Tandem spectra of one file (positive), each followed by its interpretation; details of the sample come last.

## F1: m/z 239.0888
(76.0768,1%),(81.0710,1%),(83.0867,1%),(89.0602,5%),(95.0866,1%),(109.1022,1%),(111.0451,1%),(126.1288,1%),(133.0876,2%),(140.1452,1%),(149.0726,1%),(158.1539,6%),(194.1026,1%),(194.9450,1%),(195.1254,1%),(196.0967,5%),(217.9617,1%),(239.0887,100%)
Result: Ion formula C10H16NaO5+; adduct and structure open. Another ion of the same compound would help confirm this. It comes off at 3.2 min.

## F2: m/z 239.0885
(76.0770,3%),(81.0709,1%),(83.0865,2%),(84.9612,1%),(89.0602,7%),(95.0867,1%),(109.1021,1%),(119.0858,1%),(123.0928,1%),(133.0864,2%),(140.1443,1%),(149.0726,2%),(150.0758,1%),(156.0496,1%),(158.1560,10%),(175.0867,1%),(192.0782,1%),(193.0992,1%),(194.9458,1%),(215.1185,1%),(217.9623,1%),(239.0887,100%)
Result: Ion formula C10H16NaO5+; adduct and structure open. Another ion of the same compound would help confirm this. It comes off at 3.1 min.

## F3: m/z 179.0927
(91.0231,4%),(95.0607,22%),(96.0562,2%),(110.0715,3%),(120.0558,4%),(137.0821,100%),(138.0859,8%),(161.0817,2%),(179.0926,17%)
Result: Ion C8H11N4O+, likely [M+H]+ of C8H10N4O; structure open. It comes off at 3.2 min.
Peaks: 179.0926 = C8H11N4O+ (precursor); 137.0821 = C6H9N4+ (C2H2O lost); 120.0558 = C6H6N3+ (C2H5NO lost); 95.0607 = C5H7N2+ (C3H4N2O lost)

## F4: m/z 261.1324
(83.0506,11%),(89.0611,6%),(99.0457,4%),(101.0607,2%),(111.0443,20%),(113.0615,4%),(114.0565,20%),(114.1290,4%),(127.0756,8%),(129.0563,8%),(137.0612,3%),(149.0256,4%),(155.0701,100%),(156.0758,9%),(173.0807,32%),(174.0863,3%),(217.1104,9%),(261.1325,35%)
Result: Tentatively 1,4,7,10-tetraoxacyclohexadecane-11,16-dione, O=C1CCCCC(=O)OCCOCCOCCO1 (C12H20O6, [M+H]+). It comes off at 3.1 min.
Candidates for C12H20O6 [M+H]+, with the chance of each: 1,4,7,10-tetraoxacyclohexadecane-11,16-dione, O=C1CCCCC(=O)OCCOCCOCCO1 0.54; something else 0.46
Peaks: 261.1325 = C12H21O6+ (precursor); 173.0807 = C8H13O4+ (C4H8O2 lost); 129.0563 = C6H9O3+ (C6H12O3 lost); 127.0756 = C7H11O2+ (C5H10O4 lost); 113.0615 = C6H9O2+ (C6H12O4 lost); 111.0443 = C6H7O2+ (C6H14O4 lost); 99.0457 = C5H7O2+ (C7H14O4 lost); 89.0611 = C4H9O2+ (C8H12O4 lost); 83.0506 = C5H7O+ (C7H14O5 lost)

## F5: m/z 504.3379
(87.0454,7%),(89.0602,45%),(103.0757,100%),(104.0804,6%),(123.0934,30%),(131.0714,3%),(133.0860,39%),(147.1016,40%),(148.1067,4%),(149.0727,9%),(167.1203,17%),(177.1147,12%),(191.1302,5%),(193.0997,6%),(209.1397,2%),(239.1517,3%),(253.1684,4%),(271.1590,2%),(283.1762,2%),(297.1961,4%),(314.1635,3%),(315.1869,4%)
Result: Ion C22H50NO11+, likely [M+NH4]+ of C22H46O11; structure open. It comes off at 3.1 min.
Candidates for C22H46O11 [M+NH4]+, with the chance of each: COCCOCCOCCOCCOCCOCCOCCOCCOCCOCCOC 0.27; something else 0.73
Peaks: 193.0997 = C15H13+; 147.1016 = C7H15O3+; 103.0757 = C5H11O2+; 89.0602 = C4H9O2+; 87.0454 = C4H7O2+

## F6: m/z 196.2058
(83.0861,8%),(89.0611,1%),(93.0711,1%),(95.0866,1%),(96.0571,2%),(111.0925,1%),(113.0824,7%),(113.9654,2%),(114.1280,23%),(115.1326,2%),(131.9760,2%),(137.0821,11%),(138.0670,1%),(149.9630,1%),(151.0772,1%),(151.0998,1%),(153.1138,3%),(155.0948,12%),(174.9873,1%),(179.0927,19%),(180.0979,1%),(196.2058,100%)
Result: Tentatively N,N-Dicyclohexylmethylamine, CN(C1CCCCC1)C1CCCCC1 (C13H25N, [M+H]+). It comes off at 3.2 min.

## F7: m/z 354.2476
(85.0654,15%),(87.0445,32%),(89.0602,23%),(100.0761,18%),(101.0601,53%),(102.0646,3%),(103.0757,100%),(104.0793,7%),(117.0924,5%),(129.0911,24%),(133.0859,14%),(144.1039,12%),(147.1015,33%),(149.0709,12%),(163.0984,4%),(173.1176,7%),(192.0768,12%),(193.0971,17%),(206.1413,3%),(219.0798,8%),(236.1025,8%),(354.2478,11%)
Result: Ion C16H36NO7+, likely [M+NH4]+ of C16H32O7; structure open. Likely class: Organooxygen compounds. A better scan would help confirm this. It comes off at 3.2 min.
Peaks: 354.2478 = C16H36NO7+ (precursor); 173.1176 = C9H17O3+ (C7H19NO4 lost); 163.0984 = C7H15O4+ (C9H21NO3 lost); 147.1015 = C7H15O3+; 129.0911 = C7H13O2+; 117.0924 = C6H13O2+; 103.0757 = C5H11O2+; 101.0601 = C5H9O2+; 89.0602 = C4H9O2+; 87.0445 = C4H7O2+; 85.0654 = C5H9O+

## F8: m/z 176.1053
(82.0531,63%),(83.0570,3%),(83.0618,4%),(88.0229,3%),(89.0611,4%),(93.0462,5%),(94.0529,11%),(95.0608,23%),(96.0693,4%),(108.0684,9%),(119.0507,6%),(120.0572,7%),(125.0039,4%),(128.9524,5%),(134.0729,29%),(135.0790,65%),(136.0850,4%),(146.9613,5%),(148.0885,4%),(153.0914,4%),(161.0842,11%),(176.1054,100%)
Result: Low-mass fragments fit 89.0611 C4H9O2+, 83.0618 C4H7N2+. It comes off at 3.2 min.

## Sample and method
Source: Homo sapiens
Instrument: Q Exactive
Preparation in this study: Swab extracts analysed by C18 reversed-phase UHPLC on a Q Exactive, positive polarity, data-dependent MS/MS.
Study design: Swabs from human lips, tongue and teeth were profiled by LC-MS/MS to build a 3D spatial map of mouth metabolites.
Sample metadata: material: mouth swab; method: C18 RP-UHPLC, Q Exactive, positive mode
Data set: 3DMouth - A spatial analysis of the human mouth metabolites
Tags: Human, Swab, Mouth, Teeth
